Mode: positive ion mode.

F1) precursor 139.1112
68.9976 79
69.0341 25 C4H5O+ loss of C5H10
69.0704 32 C5H9+ loss of C4H6O
79.0545 22 C6H7+ loss of C3H8O
81.0703 27 C6H9+ loss of C3H6O
83.0495 100 C5H7O+ loss of C4H8
84.9600 23
87.0444 20
93.0701 65 C7H9+ loss of C2H6O
95.0858 22 C7H11+ loss of C2H4O
97.0650 24 C6H9O+ loss of C3H6
111.0078 39
121.1011 44 C9H13+ loss of H2O
139.1112 69 precursor
Result: C9H15O+; most likely C9H14O as [M+H]+. No structure assigned. Estimated probability 0.75. RT = 1.8 min.
Chance of each structure for C9H14O [M+H]+: Isophorone, CC1=CC(=O)CC(C)(C)C1, p=0.04 | 7-methylocta-1,6-dien-3-one, C=CC(=O)CCC=C(C)C, p=0.04 | Trans,cis-2,6-Nonadienal, CCC=CCCC=CC=O, p=0.03 | something else, p=0.89

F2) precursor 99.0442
53.0393 11 C4H5+ loss of CH2O2
55.0549 9 C4H7+ loss of CO2
56.9655 13
57.0341 13 C3H5O+ loss of C2H2O
58.0295 4
58.0658 5
69.0341 82 C4H5O+ loss of CH2O
71.0496 49 C4H7O+ loss of CO
79.0546 18
81.0340 5 C5H5O+ loss of H2O
81.0703 68
83.0860 12
87.0046 5
99.0443 100 precursor
Result: Best ion formula, uncertain: C5H7O2+. May be an in-source fragment. Estimated probability 0.62. RT = 1.8 min

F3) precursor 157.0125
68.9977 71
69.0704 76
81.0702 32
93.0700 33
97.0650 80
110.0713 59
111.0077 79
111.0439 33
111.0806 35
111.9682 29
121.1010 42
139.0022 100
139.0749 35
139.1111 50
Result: Ion formula C6H5O5+; adduct and structure open. Much of the strong signal is not assigned to this ion. RT = 1.8 min

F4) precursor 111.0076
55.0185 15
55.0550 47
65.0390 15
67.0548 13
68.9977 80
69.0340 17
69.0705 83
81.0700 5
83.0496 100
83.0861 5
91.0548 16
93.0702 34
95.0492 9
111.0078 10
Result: Ion formula C5H3O3+; adduct and structure open. May be an in-source fragment. Much of the strong signal is not assigned to this ion. RT = 2.0 min

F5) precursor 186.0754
67.0547 28 C5H7+ loss of C3H5NO4
69.0703 32 C5H9+ loss of C3H3NO4
88.0397 31 C3H6NO2+ loss of C5H6O2
93.0702 47 C7H9+ loss of CH3NO4
95.0861 29 C7H11+ loss of CHNO4
104.1070 75
105.1106 30
107.0856 100
109.1012 43
123.1168 40
138.0547 56 C7H8NO2+ loss of CH4O2
140.0707 37 C7H10NO2+ loss of CH2O2
144.0655 29 C6H10NO3+ loss of C2H2O
186.0754 42 precursor
Result: Ion formula C8H12NO4+; adduct and structure open. This scan alone may not settle the call. Estimated probability 0.97. RT = 1.9 min

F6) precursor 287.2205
69.0704 27 C5H9+
85.0288 9 C4H5O2+
95.0494 12 C6H7O+ loss of C10H24O3
98.9843 5
106.0501 13
107.0490 27 C7H7O+ loss of C9H24O3
111.1167 27 C8H15+ loss of C8H16O4
113.9635 23
119.0854 100 C9H11+ loss of C7H20O4
135.0800 30 C9H11O+ loss of C7H20O3
156.9582 5
158.9736 4
181.9895 5
186.0754 23
Result: Likely 2,2,4-Trimethyl-1,3-pentadienol diisobutyrate, CC(C)C(=O)OCC(C)(C)C(OC(=O)C(C)C)C(C)C (C16H30O4, [M+H]+). Estimated probability 0.77. RT = 1.9 min.
Chance of each structure for C16H30O4 [M+H]+: 2,2,4-Trimethyl-1,3-pentadienol diisobutyrate, CC(C)C(=O)OCC(C)(C)C(OC(=O)C(C)C)C(C)C, p=0.77 | something else, p=0.23

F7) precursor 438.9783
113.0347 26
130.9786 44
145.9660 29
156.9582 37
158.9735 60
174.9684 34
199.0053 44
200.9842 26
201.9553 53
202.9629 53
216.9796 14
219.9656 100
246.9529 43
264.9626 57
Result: Likely inorganic or metal-containing ion. Estimated probability 0.80. RT = 1.9 min

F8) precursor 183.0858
57.0341 7 C3H5O+ loss of C3H10O5
61.0290 7 C2H5O2+ loss of C4H10O4
69.0340 100 C4H5O+ loss of C2H10O5
83.0495 23 C5H7O+ loss of CH8O5
85.0286 19 C4H5O2+ loss of C2H10O4
98.9843 7
99.0442 15 C5H7O2+ loss of CH8O4
104.1071 37
105.0338 9
111.0440 16 C6H7O2+ loss of H8O4
113.9636 12
129.0545 8 C6H9O3+ loss of 3 H2O
136.0756 7
147.0645 10 C6H11O4+ loss of 2 H2O
Result: [M+H]+ of C6H14O6; probably Mannitol, OCC(O)C(O)C(O)C(O)CO or a near isomer. Class: Organooxygen compounds. Estimated probability 0.87. RT = 2.0 min.
Chance of each structure for C6H14O6 [M+H]+: Mannitol, OCC(O)C(O)C(O)C(O)CO, p=0.87 | something else, p=0.13

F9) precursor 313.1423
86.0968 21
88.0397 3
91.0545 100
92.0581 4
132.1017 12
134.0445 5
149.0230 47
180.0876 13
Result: Small ions: 132.1017 C6H14NO2+, 91.0545 C7H7+, 86.0968 C5H12N+. RT = 1.8 min

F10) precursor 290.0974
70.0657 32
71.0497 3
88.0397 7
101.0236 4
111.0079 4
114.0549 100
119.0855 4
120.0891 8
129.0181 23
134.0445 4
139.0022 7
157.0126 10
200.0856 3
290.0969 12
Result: Ranked ion formulas (unconfirmed): C10H16N3O7+ 0.85. If right, neutral C10H15N3O7, [M+H]+. If C10H16N3O7+: main product ions: 157.0126 C6H5O5+, 134.0445 C4H8NO4+, 129.0181 C5H5O4+, 114.0549 C5H8NO2+, 101.0236 C4H5O3+, 88.0397 C3H6NO2+, 70.0657 C4H8N+. RT = 2.0 min

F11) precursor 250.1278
59.0499 11 C3H7O+ loss of C7H13NO5
84.0448 28 C4H6NO+ loss of C6H14O5
98.0606 7 C5H8NO+ loss of C5H12O5
118.0781 7
126.0546 28 C6H8NO2+ loss of C4H12O4
130.0501 9 C5H8NO3+ loss of C5H12O3
136.0621 10
138.0546 100 C7H8NO2+ loss of C3H12O4
144.0653 24 C6H10NO3+ loss of C4H10O3
149.0227 34
161.0953 17
168.0648 12 C8H10NO3+ loss of C2H10O3
186.0756 13 C8H12NO4+ loss of C2H8O2
204.0870 4
Result: [M+H]+ of C10H19NO6; best candidate, uncertain: CCOC1OC(CO)C(O)C(O)C1NC(C)=O. Class: Organooxygen compounds. Estimated probability 0.63. RT = 1.8 min.
Chance of each structure for C10H19NO6 [M+H]+: CCOC1OC(CO)C(O)C(O)C1NC(C)=O, p=0.63 | something else, p=0.37

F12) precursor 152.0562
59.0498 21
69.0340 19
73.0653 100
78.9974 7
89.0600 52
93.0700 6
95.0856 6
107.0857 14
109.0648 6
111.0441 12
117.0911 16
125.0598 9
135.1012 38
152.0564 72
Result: Best ion formula, uncertain: C5H6N5O+. Much of the strong signal is not assigned to this ion. RT = 2.0 min

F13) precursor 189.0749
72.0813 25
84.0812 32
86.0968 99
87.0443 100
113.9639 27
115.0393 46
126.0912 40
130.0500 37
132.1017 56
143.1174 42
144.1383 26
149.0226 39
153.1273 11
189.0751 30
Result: Small ions: 130.0500 C5H8NO3+, 126.0912 C7H12NO+, 115.0393 C5H7O3+, 87.0443 C4H7O2+, 84.0812 C5H10N+. RT = 1.9 min

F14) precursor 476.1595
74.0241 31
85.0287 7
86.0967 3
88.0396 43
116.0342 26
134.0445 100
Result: Small ions: 116.0342 C4H6NO3+, 88.0396 C3H6NO2+, 85.0287 C4H5O2+, 74.0241 C2H4NO2+. RT = 1.8 min

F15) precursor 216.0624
62.0606 60 C2H8NO+ loss of C3H7O5P
69.0704 100 C5H9+ loss of H6NO6P
70.0656 29 C4H8N+ loss of CH7O6P
72.0812 60 C4H10N+ loss of CH5O6P
89.0601 25 C4H9O2+ loss of CH6NO4P
98.9844 27 H4O4P+ loss of C5H11NO2
101.0235 34 C4H5O3+ loss of CH10NO3P
109.1013 29
111.0440 52
111.1170 60
116.0704 68 C5H10NO2+ loss of H5O4P
127.1114 56
155.0696 86
173.0803 89
Result: [M+H]+ of C5H14NO6P; best candidate, uncertain: glycerol-3-phosphoethanolamine, NCCOP(=O)(O)OCC(O)CO. Estimated probability 0.68. RT = 1.8 min.
Chance of each structure for C5H14NO6P [M+H]+: glycerol-3-phosphoethanolamine, NCCOP(=O)(O)OCC(O)CO, p=0.68 | something else, p=0.32

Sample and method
The study covers: Bacteria, Fungi
MS platform: Q Exactive Plus
Setting: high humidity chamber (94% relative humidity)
Material: building material coupon swab
Project: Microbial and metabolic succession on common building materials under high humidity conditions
